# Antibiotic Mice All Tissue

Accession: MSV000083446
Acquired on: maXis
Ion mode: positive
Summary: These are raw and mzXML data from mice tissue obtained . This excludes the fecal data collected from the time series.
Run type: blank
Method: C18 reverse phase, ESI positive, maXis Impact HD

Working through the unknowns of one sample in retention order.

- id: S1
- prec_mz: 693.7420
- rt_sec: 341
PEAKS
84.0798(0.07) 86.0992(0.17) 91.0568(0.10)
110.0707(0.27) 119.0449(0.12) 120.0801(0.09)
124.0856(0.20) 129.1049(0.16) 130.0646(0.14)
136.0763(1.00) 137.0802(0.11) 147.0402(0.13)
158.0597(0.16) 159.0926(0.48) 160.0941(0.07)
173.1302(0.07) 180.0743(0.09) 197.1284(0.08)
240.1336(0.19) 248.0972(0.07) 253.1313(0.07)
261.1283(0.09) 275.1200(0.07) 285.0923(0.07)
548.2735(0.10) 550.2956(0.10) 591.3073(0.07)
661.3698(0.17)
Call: Fragments with one fitting formula: 136.0763 C8H10NO+, 130.0646 C9H8N+, 120.0801 C8H10N+, 84.0798 C5H10N+.

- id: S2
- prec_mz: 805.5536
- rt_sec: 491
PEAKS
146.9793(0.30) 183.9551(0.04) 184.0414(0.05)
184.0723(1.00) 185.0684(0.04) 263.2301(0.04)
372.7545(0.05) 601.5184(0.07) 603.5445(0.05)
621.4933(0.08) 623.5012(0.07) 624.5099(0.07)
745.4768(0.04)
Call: Likely the lipid PC 38:7 (C46H78NO8P, [M+H]+). The selected precursor is its M+1 isotope peak. Estimated probability 0.71.

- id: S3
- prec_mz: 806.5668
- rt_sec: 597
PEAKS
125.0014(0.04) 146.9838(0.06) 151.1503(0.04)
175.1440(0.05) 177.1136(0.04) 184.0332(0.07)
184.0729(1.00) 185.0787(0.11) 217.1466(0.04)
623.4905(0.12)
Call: C46H81NO8P+; most likely C46H80NO8P as [M+H]+. No structure assigned. Likely class: Glycerophospholipids. Estimated probability 0.90.
Assigned peaks: m/z 146.9838 C4H4O4P+ | m/z 184.0729 C5H15NO4P+

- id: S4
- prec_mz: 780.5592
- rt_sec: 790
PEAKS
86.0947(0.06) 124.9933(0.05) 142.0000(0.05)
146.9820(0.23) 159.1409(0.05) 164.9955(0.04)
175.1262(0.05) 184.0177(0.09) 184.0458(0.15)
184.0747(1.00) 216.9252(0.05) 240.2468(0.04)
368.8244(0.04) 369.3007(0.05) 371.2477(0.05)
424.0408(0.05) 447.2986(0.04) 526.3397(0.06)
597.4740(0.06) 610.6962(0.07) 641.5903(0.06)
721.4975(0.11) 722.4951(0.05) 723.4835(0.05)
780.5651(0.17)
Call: Best ion formula, uncertain: C44H79NO8P+. A better scan would help confirm this. Estimated probability 0.65.
Assigned peaks: m/z 164.9955 C4H6O5P+ | m/z 184.0747 C12H10NO+ | m/z 369.3007 C22H41O4+ | m/z 447.2986 C27H44O3P+ | m/z 641.5903 C43H77O3+ (CH2NO5P lost) | m/z 721.4975 C41H72NO7P+•
